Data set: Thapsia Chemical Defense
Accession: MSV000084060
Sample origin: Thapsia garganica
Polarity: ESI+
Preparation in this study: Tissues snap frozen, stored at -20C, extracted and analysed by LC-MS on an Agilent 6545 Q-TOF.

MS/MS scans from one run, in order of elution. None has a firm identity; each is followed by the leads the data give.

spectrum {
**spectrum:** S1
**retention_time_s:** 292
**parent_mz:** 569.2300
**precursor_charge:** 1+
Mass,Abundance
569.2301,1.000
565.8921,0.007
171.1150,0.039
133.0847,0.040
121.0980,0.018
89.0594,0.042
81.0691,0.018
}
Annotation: Likely formula C33H38O6 ([M+K]+, ion C33H38KO6+). Another ion of the same compound would help confirm this.
Fragment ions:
- 569.2301 C33H38KO6+ precursor
- 81.0691 C6H9+

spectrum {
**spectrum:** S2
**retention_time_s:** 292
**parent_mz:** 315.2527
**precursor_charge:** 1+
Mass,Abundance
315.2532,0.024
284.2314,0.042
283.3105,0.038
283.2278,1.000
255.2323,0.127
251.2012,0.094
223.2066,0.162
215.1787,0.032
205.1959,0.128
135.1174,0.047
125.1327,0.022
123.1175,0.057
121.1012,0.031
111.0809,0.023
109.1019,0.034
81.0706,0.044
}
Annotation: Ion formula C18H35O4+; adduct and structure open. A better scan would help confirm this.

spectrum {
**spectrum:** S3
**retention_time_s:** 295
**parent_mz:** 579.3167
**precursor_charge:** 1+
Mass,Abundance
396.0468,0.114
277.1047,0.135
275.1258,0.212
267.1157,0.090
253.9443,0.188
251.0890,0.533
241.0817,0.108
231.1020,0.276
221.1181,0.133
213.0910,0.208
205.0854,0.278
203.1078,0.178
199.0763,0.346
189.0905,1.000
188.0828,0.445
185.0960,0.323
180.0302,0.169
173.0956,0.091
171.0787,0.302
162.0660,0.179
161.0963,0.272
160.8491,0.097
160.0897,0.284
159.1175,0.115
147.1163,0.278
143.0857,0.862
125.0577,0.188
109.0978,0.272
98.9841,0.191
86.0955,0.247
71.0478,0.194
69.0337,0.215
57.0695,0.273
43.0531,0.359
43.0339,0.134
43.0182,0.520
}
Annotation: By mass alone: 147.1163 C11H15+, 143.0857 C11H11+, 86.0955 C5H12N+, 69.0337 C4H5O+, 57.0695 C4H9+, 43.0531 C3H7+, 43.0182 C2H3O+.

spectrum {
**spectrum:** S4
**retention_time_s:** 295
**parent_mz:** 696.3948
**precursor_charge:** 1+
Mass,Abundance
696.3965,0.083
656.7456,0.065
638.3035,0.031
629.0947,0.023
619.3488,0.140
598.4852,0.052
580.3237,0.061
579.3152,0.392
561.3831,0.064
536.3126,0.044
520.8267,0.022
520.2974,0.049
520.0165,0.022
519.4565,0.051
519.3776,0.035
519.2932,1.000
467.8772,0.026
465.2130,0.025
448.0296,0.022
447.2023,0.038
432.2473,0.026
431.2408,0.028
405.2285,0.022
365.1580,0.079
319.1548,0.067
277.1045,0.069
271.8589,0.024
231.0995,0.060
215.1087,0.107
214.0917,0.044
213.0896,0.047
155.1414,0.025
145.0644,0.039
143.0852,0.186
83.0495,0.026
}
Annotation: [M+NH4]+ of C36H54O12; a weak lead is CC=C(C)C(=O)OC1C(C)=C2C(C1OC(=O)CCCCCCC)C(C)(OC(=O)CCC)CC(OC(=O)CCC)C1(O)C2OC(=O)C1(C)O or something close to it. Likely class: Carboxylic acids and derivatives.
Structure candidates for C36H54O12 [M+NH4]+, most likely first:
- CC=C(C)C(=O)OC1C(C)=C2C(C1OC(=O)CCCCCCC)C(C)(OC(=O)CCC)CC(OC(=O)CCC)C1(O)C2OC(=O)C1(C)O, p=0.08
- CC=C(C)C(=O)OC1C(C)=C2C(C1OC(=O)CCCCCCCCC)C(C)(OC(C)=O)CC(OC(=O)CCC)C1(O)C2OC(=O)C1(C)O (in silico), p=0.05
- CC=C(C)C(=O)OC1C(C)=C2C(C1OC(=O)CCCCC(C)CC)C(C)(OC(C)=O)CC(OC(=O)C(C)CC)C1(O)C2OC(=O)C1(C)O, p=0.03
- not listed, p=0.84
Fragment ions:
- 696.3965 C36H58NO12+ precursor
- 619.3488 C34H51O10+ (C2H7NO2 lost)
- 580.3237 C34H46NO7+ (C2H12O5 lost)
- 579.3152 C31H47O10+ (C5H11NO2 lost)
- 519.2932 C29H43O8+ (C7H15NO4 lost)
- 365.1580 C19H25O7+
- 277.1045 C15H17O5+
- 231.0995 C14H15O3+
- 214.0917 C6H16NO7+
- 213.0896 C14H13O2+
- 143.0852 C11H11+

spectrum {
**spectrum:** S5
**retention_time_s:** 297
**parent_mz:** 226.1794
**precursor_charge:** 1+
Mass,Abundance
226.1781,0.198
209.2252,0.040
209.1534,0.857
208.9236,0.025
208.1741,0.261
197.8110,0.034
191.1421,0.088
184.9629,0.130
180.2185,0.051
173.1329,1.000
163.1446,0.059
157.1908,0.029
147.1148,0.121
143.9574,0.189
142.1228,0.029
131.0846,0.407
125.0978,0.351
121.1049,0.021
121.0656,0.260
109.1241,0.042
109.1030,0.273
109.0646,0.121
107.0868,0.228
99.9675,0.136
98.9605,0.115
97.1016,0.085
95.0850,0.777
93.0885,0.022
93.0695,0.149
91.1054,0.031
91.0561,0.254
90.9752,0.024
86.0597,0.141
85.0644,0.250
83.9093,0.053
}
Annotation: Ion formula probably C13H24NO2+.

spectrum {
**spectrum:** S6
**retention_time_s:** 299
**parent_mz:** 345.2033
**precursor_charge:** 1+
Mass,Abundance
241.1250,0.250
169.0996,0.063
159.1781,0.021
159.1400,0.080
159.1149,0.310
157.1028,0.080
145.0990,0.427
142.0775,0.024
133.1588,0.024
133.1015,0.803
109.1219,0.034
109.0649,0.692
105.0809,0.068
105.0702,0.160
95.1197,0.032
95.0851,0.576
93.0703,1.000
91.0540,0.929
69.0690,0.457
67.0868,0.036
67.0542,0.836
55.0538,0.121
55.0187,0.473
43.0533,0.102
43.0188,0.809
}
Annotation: Ion formula probably C19H30NaO4+. A better scan would help confirm this.
Structure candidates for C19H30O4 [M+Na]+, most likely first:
- Rapanone, CCCCCCCCCCCCCC1=C(O)C(=O)C=C(O)C1=O, p=0.13
- not listed, p=0.87
Fragment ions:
- 169.0996 C13H13+ (C6H17NaO4 lost)
- 133.1015 C10H13+
- 109.0649 C7H9O+
- 105.0702 C8H9+
- 95.0851 C7H11+
- 93.0703 C7H9+
- 91.0540 C7H7+
- 69.0690 C5H9+
- 67.0542 C5H7+
- 55.0538 C4H7+
- 43.0533 C3H7+

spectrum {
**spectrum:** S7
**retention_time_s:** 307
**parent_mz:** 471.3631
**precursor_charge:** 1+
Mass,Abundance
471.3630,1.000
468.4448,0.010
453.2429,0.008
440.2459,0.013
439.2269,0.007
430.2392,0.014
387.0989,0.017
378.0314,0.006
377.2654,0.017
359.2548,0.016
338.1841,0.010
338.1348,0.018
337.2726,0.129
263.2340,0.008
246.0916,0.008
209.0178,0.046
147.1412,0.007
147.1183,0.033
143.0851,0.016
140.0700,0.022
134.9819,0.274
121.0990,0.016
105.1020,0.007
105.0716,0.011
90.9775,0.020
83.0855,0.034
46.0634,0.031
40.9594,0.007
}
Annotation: By mass alone: 143.0851 C11H11+, 83.0855 C6H11+.

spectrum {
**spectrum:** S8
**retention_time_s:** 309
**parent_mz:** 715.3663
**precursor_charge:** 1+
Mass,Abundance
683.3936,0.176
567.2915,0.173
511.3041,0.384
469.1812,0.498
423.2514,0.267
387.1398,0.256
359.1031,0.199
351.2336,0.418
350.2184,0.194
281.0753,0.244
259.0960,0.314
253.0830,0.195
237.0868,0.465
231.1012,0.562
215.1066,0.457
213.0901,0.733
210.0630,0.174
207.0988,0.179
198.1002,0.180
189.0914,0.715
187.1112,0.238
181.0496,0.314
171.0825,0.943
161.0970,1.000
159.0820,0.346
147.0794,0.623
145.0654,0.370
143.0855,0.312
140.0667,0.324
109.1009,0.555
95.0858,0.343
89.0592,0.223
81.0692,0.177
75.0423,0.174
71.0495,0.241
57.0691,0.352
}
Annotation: Ion formula probably C37H56NaO12+. A better scan would help confirm this.
Fragment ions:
- 567.2915 C31H44NaO8+ (C6H12O4 lost)
- 511.3041 C31H43O6+
- 469.1812 C24H30NaO8+
- 387.1398 C19H24NaO7+
- 350.2184 C22H31NaO2+•
- 259.0960 C15H15O4+
- 253.0830 C14H14NaO3+
- 237.0868 C14H14NaO2+
- 231.1012 C14H15O3+
- 215.1066 C14H15O2+
- 213.0901 C14H13O2+
- 210.0630 C12H11NaO2+•
- 207.0988 C10H16NaO3+
- 198.1002 C12H15NaO+•
- 187.1112 C13H15O+
- 181.0496 C9H9O4+
- 147.0794 C10H11O+
- 143.0855 C11H11+
- 109.1009 C8H13+
- 95.0858 C7H11+
- 89.0592 C4H9O2+
- 81.0692 C6H9+
- 71.0495 C4H7O+
- 57.0691 C4H9+

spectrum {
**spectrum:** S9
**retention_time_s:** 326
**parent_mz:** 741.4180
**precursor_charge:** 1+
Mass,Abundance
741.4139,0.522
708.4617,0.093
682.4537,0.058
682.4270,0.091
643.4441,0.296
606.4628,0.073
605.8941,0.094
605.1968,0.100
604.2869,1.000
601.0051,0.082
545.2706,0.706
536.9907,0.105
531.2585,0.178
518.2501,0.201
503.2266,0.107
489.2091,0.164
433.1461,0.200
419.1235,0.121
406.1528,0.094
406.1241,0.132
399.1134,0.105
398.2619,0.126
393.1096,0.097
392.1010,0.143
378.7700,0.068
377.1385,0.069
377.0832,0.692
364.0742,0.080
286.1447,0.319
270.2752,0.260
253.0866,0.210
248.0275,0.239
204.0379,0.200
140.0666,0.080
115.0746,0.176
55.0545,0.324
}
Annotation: Likely formula C40H62O11 ([M+Na]+, ion C40H62NaO11+). A better scan would help confirm this.
Fragment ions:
- 741.4139 C40H62NaO11+ precursor
- 531.2585 C29H39O9+
- 518.2501 C28H38O9+•
- 503.2266 C27H35O9+
- 248.0275 C10H9NaO6+•
- 204.0379 C9H9NaO4+•
- 115.0746 C6H11O2+
- 55.0545 C4H7+

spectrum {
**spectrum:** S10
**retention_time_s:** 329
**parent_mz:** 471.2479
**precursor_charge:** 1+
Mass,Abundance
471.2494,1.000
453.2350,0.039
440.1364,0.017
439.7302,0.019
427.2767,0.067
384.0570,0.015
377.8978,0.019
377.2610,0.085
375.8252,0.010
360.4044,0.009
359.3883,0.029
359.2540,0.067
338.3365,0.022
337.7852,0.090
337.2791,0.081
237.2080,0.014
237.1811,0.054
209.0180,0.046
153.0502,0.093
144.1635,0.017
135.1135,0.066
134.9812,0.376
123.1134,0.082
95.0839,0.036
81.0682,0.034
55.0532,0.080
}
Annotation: [M+Na]+ of C22H41O7P; a weak lead is CCCCCC=CCC=CCCCCCCCC(=O)OCC(O)COP(=O)(O)OC or something close to it. Likely class: Glycerophospholipids. A better scan would help confirm this.
Structure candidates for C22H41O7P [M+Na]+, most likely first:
- CCCCCC=CCC=CCCCCCCCC(=O)OCC(O)COP(=O)(O)OC, p=0.35
- CCCCCC=CCC=CCCCCCCCC(=O)OC(CO)COP(=O)(O)OC (in silico), p=0.05
- not listed, p=0.60
Fragment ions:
- 471.2494 C22H41NaO7P+ precursor
- 453.2350 C22H39NaO6P+ (H2O lost)
- 359.2540 C21H36NaO3+ (CH5O4P lost)
- 237.1811 C13H26NaO2+
- 209.0180 C4H11NaO6P+
- 134.9812 CH5NaO4P+
- 55.0532 C4H7+

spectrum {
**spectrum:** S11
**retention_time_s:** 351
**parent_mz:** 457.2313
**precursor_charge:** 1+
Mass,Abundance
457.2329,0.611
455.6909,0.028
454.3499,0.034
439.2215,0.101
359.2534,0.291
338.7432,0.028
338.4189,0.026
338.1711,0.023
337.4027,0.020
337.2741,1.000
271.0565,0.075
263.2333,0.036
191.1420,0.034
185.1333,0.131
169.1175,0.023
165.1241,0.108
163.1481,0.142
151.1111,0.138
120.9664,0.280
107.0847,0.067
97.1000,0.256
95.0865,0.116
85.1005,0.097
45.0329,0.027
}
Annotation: Ion formula probably C21H39NaO7P+.

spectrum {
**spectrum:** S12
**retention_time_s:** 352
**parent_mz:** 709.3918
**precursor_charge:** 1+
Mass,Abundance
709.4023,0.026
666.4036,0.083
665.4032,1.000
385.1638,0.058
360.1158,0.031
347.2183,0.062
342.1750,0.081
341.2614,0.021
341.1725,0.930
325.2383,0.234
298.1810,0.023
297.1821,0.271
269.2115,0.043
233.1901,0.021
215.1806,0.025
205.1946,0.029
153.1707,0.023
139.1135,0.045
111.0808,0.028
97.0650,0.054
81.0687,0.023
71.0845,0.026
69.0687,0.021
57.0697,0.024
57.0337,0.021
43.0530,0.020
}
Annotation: Neutral losses: CO2 to 665.4032. By mass alone: 97.0650 C6H9O+.

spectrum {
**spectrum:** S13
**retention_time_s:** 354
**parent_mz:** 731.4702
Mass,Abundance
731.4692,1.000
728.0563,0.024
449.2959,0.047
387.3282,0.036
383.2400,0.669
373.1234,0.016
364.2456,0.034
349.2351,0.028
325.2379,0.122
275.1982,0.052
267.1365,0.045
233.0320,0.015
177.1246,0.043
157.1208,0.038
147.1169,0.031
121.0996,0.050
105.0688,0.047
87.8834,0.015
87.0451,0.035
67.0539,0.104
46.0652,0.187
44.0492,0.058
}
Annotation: By mass alone: 105.0688 C8H9+, 67.0539 C5H7+, 46.0652 C2H8N+, 44.0492 C2H6N+.

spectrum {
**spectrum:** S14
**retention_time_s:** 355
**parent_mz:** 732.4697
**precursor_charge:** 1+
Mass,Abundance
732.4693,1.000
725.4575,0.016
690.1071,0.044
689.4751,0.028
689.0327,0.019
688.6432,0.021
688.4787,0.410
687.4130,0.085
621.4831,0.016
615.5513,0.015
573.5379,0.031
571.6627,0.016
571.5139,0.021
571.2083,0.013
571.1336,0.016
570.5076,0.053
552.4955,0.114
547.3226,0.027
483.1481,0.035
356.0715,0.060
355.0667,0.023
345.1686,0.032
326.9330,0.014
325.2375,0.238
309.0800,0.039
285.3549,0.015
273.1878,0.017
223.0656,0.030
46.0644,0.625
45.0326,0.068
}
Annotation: Neutral losses: CO2 to 688.4787, C2H7N to 687.4130. By mass alone: 46.0644 C2H8N+, 45.0326 C2H5O+.

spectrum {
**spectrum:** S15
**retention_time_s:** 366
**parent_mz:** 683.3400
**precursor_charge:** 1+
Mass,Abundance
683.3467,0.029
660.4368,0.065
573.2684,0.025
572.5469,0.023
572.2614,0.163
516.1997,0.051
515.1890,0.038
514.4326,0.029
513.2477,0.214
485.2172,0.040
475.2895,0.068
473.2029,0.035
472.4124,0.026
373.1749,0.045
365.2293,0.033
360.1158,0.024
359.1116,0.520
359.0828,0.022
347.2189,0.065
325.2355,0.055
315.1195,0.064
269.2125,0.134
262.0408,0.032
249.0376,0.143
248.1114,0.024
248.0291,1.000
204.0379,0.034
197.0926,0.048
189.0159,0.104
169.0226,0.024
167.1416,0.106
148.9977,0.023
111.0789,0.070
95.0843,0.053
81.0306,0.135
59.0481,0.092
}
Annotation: By mass alone: 95.0843 C7H11+, 59.0481 C3H7O+.

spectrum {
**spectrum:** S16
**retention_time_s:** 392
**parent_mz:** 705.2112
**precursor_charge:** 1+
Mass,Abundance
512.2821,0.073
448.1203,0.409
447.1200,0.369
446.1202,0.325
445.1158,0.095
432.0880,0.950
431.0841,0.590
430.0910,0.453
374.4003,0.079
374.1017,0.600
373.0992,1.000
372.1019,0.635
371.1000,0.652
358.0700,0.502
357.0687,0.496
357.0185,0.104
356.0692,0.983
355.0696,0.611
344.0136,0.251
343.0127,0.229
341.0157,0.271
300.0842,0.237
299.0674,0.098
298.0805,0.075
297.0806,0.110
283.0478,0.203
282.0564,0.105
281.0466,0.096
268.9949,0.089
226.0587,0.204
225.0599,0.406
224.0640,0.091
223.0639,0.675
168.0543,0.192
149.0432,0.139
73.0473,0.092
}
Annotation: Reads as siloxane background ion. A better scan would help confirm this.
